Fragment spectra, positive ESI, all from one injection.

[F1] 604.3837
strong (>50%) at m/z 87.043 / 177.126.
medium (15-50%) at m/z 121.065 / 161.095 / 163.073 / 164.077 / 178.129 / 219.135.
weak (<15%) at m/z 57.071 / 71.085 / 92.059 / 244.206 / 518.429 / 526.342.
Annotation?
Best ion formula, uncertain: C34H54NO8+. A better scan would help confirm this. Elutes at 11.8 min.

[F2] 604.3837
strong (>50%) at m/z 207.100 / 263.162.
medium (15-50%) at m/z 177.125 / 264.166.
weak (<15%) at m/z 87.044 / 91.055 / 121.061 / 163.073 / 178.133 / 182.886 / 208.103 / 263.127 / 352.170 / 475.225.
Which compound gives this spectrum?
Best ion formula, uncertain: C34H54NO8+. A better scan would help confirm this. Elutes at 11.8 min.

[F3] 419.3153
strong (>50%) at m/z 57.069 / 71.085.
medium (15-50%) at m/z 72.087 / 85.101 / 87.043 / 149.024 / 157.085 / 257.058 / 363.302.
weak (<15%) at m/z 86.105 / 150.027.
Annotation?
Tentatively Diisononyl phthalate, CC(C)CCCCCCOC(=O)c1ccccc1C(=O)OCCCCCCC(C)C or a related isomer (C26H42O4, [M+H]+). Elutes at 11.8 min.
Peak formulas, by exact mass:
57.069: C4H9+
71.085: C5H11+
85.101: C6H13+
87.043: C4H7O2+
149.024: C8H5O3+
Candidates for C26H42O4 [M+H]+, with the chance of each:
0.30 Diisononyl phthalate, CC(C)CCCCCCOC(=O)c1ccccc1C(=O)OCCCCCCC(C)C
0.09 Bis(3,5,5-trimethylhexyl) phthalate, CC(CCOC(=O)c1ccccc1C(=O)OCCC(C)CC(C)(C)C)CC(C)(C)C
0.06 CC(C)CCCCCCCOC(=O)c1ccccc1C(=O)OCCCCCC(C)C
0.03 Dinonyl phthalate, CCCCCCCCCOC(=O)c1ccccc1C(=O)OCCCCCCCCC
0.03 bis(2,6-dimethylheptyl) benzene-1,2-dicarboxylate, CC(C)CCCC(C)COC(=O)c1ccccc1C(=O)OCC(C)CCCC(C)C
0.49 none of these

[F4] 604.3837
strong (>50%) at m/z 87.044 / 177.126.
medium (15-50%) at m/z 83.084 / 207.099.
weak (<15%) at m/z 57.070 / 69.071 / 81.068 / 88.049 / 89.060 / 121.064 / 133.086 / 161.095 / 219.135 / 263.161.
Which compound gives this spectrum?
The ion is C34H54NO8+. A better scan would help confirm this. Elutes at 11.8 min.

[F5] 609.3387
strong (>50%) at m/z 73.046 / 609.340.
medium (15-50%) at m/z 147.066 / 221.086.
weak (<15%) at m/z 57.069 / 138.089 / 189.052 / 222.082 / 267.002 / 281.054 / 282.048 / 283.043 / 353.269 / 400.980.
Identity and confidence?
Likely siloxane background ion. Elutes at 11.8 min.

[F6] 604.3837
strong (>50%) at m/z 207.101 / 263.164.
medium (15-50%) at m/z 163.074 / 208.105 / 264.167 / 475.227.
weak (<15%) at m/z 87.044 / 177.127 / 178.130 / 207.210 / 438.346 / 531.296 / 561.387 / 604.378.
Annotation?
[M+NH4]+ of C34H50O8, probably Cc1cc(CCC(=O)OCCOCCOCCOC(=O)CCc2cc(C)c(O)c(C(C)(C)C)c2)cc(C(C)(C)C)c1O. Elutes at 11.8 min.
Peak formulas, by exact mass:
87.044: C4H7O2+
177.127: C12H17O+
207.101: C12H15O3+
207.210: C15H27+
263.164: C16H23O3+
531.296: C30H43O8+ (loss of C4H11N)
604.378: precursor
Candidates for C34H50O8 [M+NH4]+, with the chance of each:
0.72 Cc1cc(CCC(=O)OCCOCCOCCOC(=O)CCc2cc(C)c(O)c(C(C)(C)C)c2)cc(C(C)(C)C)c1O
0.05 Cc1cc(O)c(C(C)(C)C)cc1CCC(=O)OCCOCCOCCOC(=O)CCc1cc(C(C)(C)C)c(O)cc1C
0.23 none of these

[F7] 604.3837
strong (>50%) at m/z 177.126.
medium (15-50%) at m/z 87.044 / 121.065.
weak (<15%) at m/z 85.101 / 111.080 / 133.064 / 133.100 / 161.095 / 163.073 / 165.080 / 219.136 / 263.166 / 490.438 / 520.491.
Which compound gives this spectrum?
The ion is C34H54NO8+. A better scan would help confirm this. Elutes at 11.9 min.

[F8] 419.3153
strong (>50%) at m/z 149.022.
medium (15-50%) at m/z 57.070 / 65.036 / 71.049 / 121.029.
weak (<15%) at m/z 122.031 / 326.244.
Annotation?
The ion is C26H43O4+. Much of the strong signal is not assigned to this ion. Elutes at 11.8 min.

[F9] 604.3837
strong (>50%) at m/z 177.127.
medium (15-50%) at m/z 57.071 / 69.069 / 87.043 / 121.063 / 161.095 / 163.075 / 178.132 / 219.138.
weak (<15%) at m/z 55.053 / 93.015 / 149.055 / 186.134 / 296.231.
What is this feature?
[M+NH4]+ of C34H50O8, probably Cc1cc(CCC(=O)OCCOCCOCCOC(=O)CCc2cc(C)c(O)c(C(C)(C)C)c2)cc(C(C)(C)C)c1O. A better scan would help confirm this. Elutes at 11.8 min.
Peak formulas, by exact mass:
55.053: C4H7+
69.069: C5H9+
87.043: C4H7O2+
163.075: C10H11O2+
177.127: C12H17O+
219.138: C14H19O2+
Candidates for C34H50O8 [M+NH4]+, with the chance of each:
0.73 Cc1cc(CCC(=O)OCCOCCOCCOC(=O)CCc2cc(C)c(O)c(C(C)(C)C)c2)cc(C(C)(C)C)c1O
0.27 none of these

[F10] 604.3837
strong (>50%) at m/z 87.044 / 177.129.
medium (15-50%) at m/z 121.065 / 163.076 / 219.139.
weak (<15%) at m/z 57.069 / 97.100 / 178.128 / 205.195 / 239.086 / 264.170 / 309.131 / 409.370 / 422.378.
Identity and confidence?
The ion is C34H54NO8+. Class: Benzene and substituted derivatives. Elutes at 11.8 min.
Peak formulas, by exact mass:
57.069: C4H9+
87.044: C4H7O2+
97.100: C7H13+
121.065: C8H9O+
163.076: C10H11O2+
205.195: C15H25+
219.139: C14H19O2+
239.086: C19H11+
309.131: C16H21O6+
422.378: C30H48N+

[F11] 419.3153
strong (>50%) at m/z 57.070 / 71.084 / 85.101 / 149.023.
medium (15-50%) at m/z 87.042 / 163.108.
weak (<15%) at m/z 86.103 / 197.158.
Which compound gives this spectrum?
C26H43O4+; most likely C26H42O4 as [M+H]+. No structure assigned. A better scan would help confirm this. Elutes at 11.8 min.
Peak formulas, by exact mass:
57.070: C4H9+
85.101: C6H13+
149.023: C8H5O3+
Candidates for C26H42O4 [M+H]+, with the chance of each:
0.24 Diisononyl phthalate, CC(C)CCCCCCOC(=O)c1ccccc1C(=O)OCCCCCCC(C)C
0.04 Octyl decyl phthalate, CCCCCCCCCCOC(=O)c1ccccc1C(=O)OCCCCCCCC
0.04 Dinonyl phthalate, CCCCCCCCCOC(=O)c1ccccc1C(=O)OCCCCCCCCC
0.68 none of these

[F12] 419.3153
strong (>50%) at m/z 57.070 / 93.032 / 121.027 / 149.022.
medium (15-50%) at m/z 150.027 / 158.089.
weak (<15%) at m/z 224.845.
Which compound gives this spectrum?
The ion is C26H43O4+. A better scan would help confirm this. Elutes at 11.9 min.

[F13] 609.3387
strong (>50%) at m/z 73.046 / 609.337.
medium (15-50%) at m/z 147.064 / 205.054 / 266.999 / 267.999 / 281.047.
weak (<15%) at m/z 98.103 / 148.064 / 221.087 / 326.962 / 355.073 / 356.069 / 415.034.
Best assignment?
Likely siloxane background ion. Elutes at 11.8 min.

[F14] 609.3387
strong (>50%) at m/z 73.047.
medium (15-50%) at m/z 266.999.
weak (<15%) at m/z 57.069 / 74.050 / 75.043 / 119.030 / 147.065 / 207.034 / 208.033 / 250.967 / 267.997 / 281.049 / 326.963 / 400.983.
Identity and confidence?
Likely siloxane background ion. Elutes at 11.8 min.

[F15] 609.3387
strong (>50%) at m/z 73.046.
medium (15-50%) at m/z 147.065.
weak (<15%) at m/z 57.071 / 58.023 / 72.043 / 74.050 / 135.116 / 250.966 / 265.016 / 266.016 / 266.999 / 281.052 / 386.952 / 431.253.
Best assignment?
Likely siloxane background ion. Elutes at 11.8 min.

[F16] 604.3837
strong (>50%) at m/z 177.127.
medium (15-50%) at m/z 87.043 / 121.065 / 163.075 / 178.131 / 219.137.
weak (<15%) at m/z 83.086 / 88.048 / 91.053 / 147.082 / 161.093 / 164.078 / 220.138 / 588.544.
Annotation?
Tentatively Cc1cc(CCC(=O)OCCOCCOCCOC(=O)CCc2cc(C)c(O)c(C(C)(C)C)c2)cc(C(C)(C)C)c1O (C34H50O8, [M+NH4]+). A better scan would help confirm this. Elutes at 11.8 min.
Peak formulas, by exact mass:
83.086: C6H11+
121.065: C8H9O+
163.075: C10H11O2+
177.127: C12H17O+
Candidates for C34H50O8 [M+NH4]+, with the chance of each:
0.69 Cc1cc(CCC(=O)OCCOCCOCCOC(=O)CCc2cc(C)c(O)c(C(C)(C)C)c2)cc(C(C)(C)C)c1O
0.04 Cc1cc(O)c(C(C)(C)C)cc1CCC(=O)OCCOCCOCCOC(=O)CCc1cc(C(C)(C)C)c(O)cc1C
0.27 none of these

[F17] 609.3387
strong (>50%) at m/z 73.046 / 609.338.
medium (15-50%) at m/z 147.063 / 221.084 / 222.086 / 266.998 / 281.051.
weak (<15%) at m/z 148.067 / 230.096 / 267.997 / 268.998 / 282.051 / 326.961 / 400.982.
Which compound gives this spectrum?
Likely siloxane background ion. Elutes at 11.8 min.

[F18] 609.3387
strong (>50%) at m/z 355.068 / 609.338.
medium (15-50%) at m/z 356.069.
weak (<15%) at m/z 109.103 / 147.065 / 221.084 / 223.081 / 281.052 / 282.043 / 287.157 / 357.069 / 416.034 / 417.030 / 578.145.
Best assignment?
Likely siloxane background ion. Elutes at 11.8 min.

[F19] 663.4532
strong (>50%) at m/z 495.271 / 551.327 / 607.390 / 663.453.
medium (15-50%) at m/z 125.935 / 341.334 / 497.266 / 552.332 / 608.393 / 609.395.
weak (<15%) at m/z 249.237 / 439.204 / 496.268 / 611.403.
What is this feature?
C42H64O4P+; most likely C42H63O4P as [M+H]+. No structure assigned. A better scan would help confirm this. Elutes at 11.9 min.
Peak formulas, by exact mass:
439.204: C26H32O4P+
551.327: C34H48O4P+
607.390: C38H56O4P+ (loss of C4H8)
663.453: precursor
Candidates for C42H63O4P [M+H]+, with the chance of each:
0.28 Tris(2,4-di-tert-butylphenyl)phosphate, CC(C)(C)c1ccc(OP(=O)(Oc2ccc(C(C)(C)C)cc2C(C)(C)C)Oc2ccc(C(C)(C)C)cc2C(C)(C)C)c(C(C)(C)C)c1
0.03 CC(C)(C)c1cc(OP(=O)(Oc2ccc(C(C)(C)C)cc2C(C)(C)C)Oc2ccc(C(C)(C)C)cc2C(C)(C)C)cc(C(C)(C)C)c1
0.69 none of these

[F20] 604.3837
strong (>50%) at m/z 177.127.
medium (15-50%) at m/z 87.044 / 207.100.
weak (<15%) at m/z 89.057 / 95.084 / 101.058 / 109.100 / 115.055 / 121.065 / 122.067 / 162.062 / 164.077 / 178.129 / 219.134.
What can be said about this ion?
Tentatively Cc1cc(CCC(=O)OCCOCCOCCOC(=O)CCc2cc(C)c(O)c(C(C)(C)C)c2)cc(C(C)(C)C)c1O (C34H50O8, [M+NH4]+). A better scan would help confirm this. Elutes at 11.8 min.
Peak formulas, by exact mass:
87.044: C4H7O2+
109.100: C8H13+
115.055: C9H7+
121.065: C8H9O+
177.127: C12H17O+
Candidates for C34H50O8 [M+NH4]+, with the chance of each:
0.69 Cc1cc(CCC(=O)OCCOCCOCCOC(=O)CCc2cc(C)c(O)c(C(C)(C)C)c2)cc(C(C)(C)C)c1O
0.04 Cc1cc(O)c(C(C)(C)C)cc1CCC(=O)OCCOCCOCCOC(=O)CCc1cc(C(C)(C)C)c(O)cc1C
0.27 none of these

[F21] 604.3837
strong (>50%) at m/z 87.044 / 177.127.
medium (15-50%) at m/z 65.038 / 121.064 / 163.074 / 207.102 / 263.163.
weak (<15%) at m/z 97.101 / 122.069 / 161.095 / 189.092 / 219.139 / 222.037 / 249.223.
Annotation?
Tentatively Cc1cc(CCC(=O)OCCOCCOCCOC(=O)CCc2cc(C)c(O)c(C(C)(C)C)c2)cc(C(C)(C)C)c1O (C34H50O8, [M+NH4]+). Elutes at 11.8 min.
Peak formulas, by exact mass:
65.038: C5H5+
87.044: C4H7O2+
97.101: C7H13+
121.064: C8H9O+
161.095: C11H13O+
177.127: C12H17O+
189.092: C12H13O2+
207.102: C12H15O3+
219.139: C14H19O2+
249.223: C17H29O+
263.163: C16H23O3+
Candidates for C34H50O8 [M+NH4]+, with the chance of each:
0.69 Cc1cc(CCC(=O)OCCOCCOCCOC(=O)CCc2cc(C)c(O)c(C(C)(C)C)c2)cc(C(C)(C)C)c1O
0.03 Cc1cc(CCC(=O)OCCOCCOCCOC(=O)CCc2cc(C)c(O)c(C(C)(C)C)c2)cc(CC(C)C)c1O
0.28 none of these

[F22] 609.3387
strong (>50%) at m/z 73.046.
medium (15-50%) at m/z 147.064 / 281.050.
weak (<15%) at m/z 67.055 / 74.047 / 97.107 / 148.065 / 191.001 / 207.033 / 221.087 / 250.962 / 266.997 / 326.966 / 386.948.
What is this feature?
Likely siloxane background ion. Elutes at 11.8 min.

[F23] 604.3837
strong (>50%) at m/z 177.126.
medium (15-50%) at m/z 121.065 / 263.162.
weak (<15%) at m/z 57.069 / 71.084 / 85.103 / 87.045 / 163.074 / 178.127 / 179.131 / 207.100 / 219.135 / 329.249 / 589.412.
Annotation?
Tentatively Cc1cc(CCC(=O)OCCOCCOCCOC(=O)CCc2cc(C)c(O)c(C(C)(C)C)c2)cc(C(C)(C)C)c1O (C34H50O8, [M+NH4]+). A better scan would help confirm this. Elutes at 11.7 min.
Peak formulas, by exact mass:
87.045: C4H7O2+
121.065: C8H9O+
163.074: C10H11O2+
177.126: C12H17O+
Candidates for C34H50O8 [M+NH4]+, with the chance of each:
0.69 Cc1cc(CCC(=O)OCCOCCOCCOC(=O)CCc2cc(C)c(O)c(C(C)(C)C)c2)cc(C(C)(C)C)c1O
0.04 Cc1cc(O)c(C(C)(C)C)cc1CCC(=O)OCCOCCOCCOC(=O)CCc1cc(C(C)(C)C)c(O)cc1C
0.27 none of these

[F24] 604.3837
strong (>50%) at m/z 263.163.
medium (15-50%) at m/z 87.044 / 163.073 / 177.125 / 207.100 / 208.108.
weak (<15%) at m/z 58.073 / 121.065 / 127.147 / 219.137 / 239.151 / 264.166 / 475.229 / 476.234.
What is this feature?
The ion is C34H54NO8+. A better scan would help confirm this. Elutes at 11.8 min.

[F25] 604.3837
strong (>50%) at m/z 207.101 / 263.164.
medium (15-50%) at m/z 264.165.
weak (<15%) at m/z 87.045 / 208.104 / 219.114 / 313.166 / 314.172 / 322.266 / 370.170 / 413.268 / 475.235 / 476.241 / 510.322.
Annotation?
[M+NH4]+ of C34H50O8, probably Cc1cc(CCC(=O)OCCOCCOCCOC(=O)CCc2cc(C)c(O)c(C(C)(C)C)c2)cc(C(C)(C)C)c1O. Elutes at 11.8 min.
Peak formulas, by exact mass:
87.045: C4H7O2+
207.101: C12H15O3+
263.164: C16H23O3+
313.166: C16H25O6+
322.266: C24H34+•
413.268: C26H37O4+
510.322: C31H44NO5+ (loss of C3H10O3)
Candidates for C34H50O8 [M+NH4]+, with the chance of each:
0.71 Cc1cc(CCC(=O)OCCOCCOCCOC(=O)CCc2cc(C)c(O)c(C(C)(C)C)c2)cc(C(C)(C)C)c1O
0.05 Cc1cc(O)c(C(C)(C)C)cc1CCC(=O)OCCOCCOCCOC(=O)CCc1cc(C(C)(C)C)c(O)cc1C
0.24 none of these

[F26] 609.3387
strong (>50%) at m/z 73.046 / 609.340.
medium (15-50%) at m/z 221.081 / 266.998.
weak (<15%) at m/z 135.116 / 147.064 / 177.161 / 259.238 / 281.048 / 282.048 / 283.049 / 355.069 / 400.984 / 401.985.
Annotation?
Likely siloxane background ion. Elutes at 11.8 min.

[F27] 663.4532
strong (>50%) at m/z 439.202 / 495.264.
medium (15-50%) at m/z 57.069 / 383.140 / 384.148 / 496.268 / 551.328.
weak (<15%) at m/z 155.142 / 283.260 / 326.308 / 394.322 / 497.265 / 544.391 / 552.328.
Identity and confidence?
Small ions: 57.069 C4H9+. Ranked ion formulas (unconfirmed): C42H64O4P+ (73% of fragment height). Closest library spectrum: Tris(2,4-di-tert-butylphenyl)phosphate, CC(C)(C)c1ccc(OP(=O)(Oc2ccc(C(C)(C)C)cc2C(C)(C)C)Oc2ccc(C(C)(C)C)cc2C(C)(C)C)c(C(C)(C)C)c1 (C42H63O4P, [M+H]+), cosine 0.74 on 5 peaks; too weak to name it. Elutes at 11.9 min.

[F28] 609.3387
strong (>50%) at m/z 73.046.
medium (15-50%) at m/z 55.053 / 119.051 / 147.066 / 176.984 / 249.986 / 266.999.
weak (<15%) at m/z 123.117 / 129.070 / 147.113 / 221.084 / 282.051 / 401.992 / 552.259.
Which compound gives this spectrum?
Likely siloxane background ion. A better scan would help confirm this. Elutes at 11.8 min.

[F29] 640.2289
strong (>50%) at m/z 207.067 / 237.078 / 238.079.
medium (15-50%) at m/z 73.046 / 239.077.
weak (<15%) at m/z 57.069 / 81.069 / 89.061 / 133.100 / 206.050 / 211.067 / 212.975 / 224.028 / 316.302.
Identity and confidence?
Small ions: 133.100 C10H13+, 57.069 C4H9+. Elutes at 11.8 min.

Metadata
Species: Tunicata
Acquired on: 6545 Q-TOF LC/MS
Preparation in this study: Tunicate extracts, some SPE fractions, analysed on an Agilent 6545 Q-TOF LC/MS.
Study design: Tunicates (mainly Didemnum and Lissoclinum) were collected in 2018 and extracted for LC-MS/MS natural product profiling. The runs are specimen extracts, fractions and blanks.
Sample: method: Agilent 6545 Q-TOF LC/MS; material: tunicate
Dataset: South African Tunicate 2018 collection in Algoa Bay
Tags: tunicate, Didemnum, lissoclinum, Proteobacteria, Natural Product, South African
